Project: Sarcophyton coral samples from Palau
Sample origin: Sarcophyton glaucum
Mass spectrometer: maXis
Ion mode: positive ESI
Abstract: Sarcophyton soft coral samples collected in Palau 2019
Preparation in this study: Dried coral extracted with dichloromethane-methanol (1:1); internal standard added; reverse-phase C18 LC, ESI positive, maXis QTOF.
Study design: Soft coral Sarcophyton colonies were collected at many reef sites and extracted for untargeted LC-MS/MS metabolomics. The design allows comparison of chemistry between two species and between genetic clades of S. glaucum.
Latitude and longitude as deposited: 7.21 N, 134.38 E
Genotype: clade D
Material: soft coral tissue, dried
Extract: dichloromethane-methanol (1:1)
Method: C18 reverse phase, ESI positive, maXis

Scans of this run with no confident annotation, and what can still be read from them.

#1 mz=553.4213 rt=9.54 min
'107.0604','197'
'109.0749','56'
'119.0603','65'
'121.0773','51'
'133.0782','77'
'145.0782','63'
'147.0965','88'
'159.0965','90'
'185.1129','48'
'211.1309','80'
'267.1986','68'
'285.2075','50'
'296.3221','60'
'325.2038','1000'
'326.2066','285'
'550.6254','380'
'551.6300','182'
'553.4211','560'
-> Low-mass fragments fit 119.0603 C7H7N2+, 107.0604 C6H7N2+. No confident formula. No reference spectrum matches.

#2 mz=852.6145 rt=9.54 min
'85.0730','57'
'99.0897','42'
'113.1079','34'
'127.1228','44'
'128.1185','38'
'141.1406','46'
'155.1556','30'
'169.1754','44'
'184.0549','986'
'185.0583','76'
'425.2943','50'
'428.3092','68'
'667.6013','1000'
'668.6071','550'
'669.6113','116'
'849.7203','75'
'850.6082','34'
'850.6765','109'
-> Best ion formula, uncertain: C48H87NO9P+.

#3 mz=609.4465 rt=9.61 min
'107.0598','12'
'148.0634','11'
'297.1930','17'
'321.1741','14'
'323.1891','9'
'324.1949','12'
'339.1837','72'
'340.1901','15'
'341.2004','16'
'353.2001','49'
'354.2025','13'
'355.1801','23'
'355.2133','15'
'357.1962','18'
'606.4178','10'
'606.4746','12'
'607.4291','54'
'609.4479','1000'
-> Low-mass fragments fit 107.0598 C6H7N2+. No confident formula. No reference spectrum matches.

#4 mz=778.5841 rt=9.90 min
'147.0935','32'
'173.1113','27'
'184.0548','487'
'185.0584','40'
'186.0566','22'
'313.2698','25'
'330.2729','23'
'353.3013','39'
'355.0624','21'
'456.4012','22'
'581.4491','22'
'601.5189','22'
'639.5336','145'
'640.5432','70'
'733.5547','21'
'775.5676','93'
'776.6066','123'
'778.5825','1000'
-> Best ion formula, uncertain: C43H81NNaO9+. This ion alone may not settle the call.

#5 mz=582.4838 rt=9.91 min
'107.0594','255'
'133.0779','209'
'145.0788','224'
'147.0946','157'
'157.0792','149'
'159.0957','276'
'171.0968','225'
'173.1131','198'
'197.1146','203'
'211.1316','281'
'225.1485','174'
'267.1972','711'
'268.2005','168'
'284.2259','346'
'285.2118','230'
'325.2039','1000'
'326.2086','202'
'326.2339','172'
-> No confident formula. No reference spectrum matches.

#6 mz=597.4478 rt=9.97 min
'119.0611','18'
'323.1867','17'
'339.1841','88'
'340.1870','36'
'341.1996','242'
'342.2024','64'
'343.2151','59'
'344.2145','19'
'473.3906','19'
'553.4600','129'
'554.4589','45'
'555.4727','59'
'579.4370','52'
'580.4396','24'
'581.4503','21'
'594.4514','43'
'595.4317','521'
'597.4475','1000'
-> Neutral losses: H2O to 579.4370. Candidate ion formulas, none certain: C33H61N2O7+ (score 0.74, explains 38%). Top candidate: [M+H]+ of C33H60N2O7. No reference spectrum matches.

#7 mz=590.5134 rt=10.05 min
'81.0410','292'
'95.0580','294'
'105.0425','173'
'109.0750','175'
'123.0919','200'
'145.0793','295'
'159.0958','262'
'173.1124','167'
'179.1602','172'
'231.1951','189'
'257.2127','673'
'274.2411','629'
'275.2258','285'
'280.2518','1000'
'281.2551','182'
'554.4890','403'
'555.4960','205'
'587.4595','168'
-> Low-mass fragments fit 123.0919 C7H11N2+. No confident formula. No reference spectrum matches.

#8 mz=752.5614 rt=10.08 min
'107.0597','50'
'119.0610','55'
'203.1620','119'
'269.2129','46'
'294.3055','86'
'307.2882','95'
'308.2936','43'
'325.2040','163' <C21H27NO2+•>
'330.2704','47'
'361.2658','1000'
'362.2697','276'
'392.2860','265'
'393.2880','56'
'581.4525','165' <C31H66O7P+>
'582.4562','76'
'611.5391','102' <C41H71O3+>
'749.5116','101'
'750.5192','53'
-> A weak lead: PE O-38:5, C43H78NO7P, [M+H]+. A better scan would help confirm this.

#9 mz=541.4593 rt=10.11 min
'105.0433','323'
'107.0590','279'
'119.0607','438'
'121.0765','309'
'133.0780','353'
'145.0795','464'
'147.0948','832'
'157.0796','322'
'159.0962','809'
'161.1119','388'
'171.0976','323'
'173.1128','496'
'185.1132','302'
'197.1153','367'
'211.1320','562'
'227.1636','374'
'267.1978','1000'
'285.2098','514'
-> Low-mass fragments fit 119.0607 C7H7N2+. No confident formula. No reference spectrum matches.

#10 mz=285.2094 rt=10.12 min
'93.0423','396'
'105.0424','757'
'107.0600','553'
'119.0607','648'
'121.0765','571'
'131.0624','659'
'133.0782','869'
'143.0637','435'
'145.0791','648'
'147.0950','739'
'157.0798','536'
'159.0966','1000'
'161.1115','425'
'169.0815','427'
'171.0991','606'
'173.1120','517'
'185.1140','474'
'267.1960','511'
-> Low-mass fragments fit 119.0607 C7H7N2+. No confident formula. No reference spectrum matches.

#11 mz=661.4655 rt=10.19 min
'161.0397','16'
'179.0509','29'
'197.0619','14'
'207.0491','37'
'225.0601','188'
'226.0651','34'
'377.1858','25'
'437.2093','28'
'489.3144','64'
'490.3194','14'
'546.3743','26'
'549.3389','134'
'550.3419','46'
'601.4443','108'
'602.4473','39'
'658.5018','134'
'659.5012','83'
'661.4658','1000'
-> Best ion formula, uncertain: C37H66NaO8+.

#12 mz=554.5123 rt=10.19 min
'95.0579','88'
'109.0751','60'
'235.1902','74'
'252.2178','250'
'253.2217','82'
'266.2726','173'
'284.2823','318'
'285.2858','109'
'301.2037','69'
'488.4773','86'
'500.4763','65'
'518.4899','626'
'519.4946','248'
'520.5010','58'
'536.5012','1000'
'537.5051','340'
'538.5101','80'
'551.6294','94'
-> Neutral losses: H2O to 536.5012, 2 H2O to 518.4899. No confident formula. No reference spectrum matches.

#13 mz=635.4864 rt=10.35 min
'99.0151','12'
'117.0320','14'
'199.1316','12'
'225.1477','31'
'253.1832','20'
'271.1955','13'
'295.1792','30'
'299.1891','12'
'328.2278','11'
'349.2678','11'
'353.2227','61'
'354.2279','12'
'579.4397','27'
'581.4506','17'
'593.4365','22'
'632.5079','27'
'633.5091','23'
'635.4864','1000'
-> No confident formula. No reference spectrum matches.

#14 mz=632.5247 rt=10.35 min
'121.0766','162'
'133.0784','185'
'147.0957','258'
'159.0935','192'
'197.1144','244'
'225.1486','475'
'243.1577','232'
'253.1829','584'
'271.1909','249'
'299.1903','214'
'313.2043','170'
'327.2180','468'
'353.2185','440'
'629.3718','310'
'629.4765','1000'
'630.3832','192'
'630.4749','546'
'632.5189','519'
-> Best ion formula, uncertain: C37H71NNaO5+. The call may need more than this one scan.

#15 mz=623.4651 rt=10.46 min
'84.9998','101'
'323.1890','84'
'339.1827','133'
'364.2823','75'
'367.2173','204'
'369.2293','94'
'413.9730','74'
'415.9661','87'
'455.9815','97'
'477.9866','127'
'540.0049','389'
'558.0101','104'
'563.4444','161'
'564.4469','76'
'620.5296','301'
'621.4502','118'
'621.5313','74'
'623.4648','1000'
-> Neutral losses: C2H4O2 to 563.4444. No confident formula. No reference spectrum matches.

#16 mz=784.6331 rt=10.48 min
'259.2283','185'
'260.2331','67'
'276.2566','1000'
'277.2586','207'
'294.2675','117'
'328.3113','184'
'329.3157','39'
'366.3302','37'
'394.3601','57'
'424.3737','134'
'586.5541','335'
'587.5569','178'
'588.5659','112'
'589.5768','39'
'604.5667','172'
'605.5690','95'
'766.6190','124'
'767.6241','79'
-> Neutral losses: H2O to 766.6190, C6H12O6 to 604.5667. No confident formula. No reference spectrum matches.

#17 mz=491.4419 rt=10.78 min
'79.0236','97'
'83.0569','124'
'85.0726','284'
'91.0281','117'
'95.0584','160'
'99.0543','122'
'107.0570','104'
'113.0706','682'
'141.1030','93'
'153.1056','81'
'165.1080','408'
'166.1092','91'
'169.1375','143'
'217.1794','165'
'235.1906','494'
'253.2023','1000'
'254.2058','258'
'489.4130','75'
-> Low-mass fragments fit 113.0706 C5H9N2O+. No confident formula. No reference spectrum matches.

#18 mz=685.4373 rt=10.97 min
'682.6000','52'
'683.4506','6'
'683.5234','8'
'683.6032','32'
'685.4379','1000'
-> The ion is C42H63NaO4P+. This ion alone may not settle the call.

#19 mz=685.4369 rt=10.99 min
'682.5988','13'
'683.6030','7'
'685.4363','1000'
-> The ion is C42H63NaO4P+. This ion alone may not settle the call.

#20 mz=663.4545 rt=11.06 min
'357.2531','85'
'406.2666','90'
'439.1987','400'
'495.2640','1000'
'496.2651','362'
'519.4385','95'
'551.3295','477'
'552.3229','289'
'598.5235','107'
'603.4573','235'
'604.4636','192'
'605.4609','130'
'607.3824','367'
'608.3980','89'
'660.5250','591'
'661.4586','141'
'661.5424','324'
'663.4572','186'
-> C42H64O4P+; most likely C42H63O4P as [M+H]+. No structure assigned. Much of the strong signal is not assigned to this ion.

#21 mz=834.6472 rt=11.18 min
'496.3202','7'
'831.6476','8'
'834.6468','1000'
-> Best ion formula, uncertain: C47H89NNaO9+. This ion alone may not settle the call.

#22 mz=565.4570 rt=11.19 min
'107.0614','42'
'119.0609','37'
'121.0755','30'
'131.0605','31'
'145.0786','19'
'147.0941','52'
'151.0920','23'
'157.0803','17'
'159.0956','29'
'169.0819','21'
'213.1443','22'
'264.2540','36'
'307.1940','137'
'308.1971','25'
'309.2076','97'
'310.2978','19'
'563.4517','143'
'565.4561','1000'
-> Low-mass fragments fit 119.0609 C7H7N2+. No confident formula. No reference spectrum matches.

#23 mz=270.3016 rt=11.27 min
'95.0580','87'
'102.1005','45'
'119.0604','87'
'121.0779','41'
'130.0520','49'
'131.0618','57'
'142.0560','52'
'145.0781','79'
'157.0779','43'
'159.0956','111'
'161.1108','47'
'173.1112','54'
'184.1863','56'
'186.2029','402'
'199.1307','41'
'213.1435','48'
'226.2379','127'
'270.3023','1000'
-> No confident formula. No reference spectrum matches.

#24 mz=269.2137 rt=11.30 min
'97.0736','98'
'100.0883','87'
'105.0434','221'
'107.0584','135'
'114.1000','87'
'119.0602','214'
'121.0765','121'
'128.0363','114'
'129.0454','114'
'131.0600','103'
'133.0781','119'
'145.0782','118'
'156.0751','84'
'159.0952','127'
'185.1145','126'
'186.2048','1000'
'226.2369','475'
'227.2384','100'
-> No confident formula. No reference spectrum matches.

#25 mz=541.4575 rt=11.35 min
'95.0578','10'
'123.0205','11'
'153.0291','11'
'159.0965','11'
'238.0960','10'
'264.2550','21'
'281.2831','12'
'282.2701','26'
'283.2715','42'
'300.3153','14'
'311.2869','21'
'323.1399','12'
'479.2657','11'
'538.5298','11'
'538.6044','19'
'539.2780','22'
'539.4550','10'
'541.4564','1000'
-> Low-mass fragments fit 153.0291 C6H5N2O3+. No confident formula. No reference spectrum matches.
